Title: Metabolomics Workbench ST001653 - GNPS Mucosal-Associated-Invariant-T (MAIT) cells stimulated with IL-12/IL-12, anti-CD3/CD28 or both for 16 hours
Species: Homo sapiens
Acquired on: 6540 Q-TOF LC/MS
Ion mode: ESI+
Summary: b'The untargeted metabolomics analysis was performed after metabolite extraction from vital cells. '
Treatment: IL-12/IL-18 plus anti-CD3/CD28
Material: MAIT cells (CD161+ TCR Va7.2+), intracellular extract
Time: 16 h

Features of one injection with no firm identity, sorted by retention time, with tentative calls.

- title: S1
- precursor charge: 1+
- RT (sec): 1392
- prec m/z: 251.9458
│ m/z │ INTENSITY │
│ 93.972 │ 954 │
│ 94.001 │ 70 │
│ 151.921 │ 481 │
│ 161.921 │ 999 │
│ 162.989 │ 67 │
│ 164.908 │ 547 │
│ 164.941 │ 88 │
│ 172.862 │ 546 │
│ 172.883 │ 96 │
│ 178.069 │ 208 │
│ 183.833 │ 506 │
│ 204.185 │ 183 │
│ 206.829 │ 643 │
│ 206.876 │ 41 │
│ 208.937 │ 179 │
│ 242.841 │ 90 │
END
Reads as inorganic or metal-containing ion.

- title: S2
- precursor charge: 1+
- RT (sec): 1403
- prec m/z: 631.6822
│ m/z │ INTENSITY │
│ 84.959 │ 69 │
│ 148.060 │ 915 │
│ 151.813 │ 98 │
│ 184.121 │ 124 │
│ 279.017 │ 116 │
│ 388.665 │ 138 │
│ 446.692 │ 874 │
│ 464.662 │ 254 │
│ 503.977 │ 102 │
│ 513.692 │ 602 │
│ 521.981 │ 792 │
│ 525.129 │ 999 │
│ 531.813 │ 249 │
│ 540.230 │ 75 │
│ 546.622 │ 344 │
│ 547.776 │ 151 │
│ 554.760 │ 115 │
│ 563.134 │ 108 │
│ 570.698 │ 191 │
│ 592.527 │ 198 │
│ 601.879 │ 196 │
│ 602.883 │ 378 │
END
Reads as inorganic or metal-containing ion.

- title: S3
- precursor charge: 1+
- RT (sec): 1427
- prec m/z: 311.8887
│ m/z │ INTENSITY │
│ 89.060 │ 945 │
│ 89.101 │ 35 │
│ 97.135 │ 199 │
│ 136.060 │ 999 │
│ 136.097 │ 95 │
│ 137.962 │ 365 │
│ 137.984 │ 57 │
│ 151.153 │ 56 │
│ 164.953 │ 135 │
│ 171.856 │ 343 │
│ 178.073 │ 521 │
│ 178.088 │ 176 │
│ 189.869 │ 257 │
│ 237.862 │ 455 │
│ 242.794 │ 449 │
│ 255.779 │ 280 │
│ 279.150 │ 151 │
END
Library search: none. Formula: undetermined. Fragments with one fitting formula: 89.060 C4H9O2+. Often a marker: 89.060 (polyethylene glycol unit); isomers are possible.

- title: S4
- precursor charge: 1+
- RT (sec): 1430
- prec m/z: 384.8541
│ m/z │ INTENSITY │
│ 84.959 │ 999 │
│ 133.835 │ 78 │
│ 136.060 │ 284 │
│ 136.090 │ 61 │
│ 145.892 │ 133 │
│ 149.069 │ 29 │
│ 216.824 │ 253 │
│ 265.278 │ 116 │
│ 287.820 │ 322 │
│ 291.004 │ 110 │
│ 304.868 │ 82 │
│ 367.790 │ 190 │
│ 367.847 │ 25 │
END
Reads as inorganic or metal-containing ion.

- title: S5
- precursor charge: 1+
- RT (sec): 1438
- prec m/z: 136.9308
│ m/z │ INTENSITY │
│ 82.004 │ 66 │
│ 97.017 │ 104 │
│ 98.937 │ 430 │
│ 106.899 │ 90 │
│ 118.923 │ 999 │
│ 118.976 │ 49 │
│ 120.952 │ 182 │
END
Reads as inorganic or metal-containing ion.

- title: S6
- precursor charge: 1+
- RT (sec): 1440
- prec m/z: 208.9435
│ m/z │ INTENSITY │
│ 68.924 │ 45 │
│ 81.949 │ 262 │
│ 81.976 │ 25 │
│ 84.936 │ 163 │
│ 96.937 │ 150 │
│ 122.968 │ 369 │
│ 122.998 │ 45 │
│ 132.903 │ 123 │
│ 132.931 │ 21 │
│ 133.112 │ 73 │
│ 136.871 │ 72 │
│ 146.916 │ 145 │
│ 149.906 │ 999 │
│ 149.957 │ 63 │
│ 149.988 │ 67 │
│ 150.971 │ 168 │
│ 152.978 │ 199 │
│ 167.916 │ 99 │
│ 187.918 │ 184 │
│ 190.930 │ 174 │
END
Reads as inorganic or metal-containing ion.
